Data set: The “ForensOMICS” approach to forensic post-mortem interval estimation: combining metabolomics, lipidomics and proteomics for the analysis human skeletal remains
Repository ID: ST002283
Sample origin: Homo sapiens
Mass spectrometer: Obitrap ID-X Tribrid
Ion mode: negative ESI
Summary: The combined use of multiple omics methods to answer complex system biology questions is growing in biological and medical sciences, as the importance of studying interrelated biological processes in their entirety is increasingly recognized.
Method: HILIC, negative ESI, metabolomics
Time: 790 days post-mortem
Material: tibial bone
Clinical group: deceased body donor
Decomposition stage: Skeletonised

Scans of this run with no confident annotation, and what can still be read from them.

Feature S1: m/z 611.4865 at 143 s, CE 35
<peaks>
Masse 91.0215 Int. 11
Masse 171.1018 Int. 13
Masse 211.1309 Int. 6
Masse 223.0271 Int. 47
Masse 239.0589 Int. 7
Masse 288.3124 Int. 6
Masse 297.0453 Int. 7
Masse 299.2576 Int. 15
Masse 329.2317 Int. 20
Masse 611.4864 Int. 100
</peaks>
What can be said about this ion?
Tentative composition C36H67O7-. A better scan would help confirm this.

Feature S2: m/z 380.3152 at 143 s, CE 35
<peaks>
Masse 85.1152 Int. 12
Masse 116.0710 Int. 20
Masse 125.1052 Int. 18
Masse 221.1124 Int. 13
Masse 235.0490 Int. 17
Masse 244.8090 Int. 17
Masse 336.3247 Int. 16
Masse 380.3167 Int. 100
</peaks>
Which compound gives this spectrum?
Tentative composition C23H42NO3-. A better scan would help confirm this. The spectrum may be mixed.

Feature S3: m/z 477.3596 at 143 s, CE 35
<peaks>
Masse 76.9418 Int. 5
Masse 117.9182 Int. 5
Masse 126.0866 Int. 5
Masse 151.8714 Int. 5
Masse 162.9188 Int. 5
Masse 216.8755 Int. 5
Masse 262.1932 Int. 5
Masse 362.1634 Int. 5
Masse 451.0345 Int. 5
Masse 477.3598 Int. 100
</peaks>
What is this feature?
Tentative composition C29H49O5-. This ion alone may not settle the call.
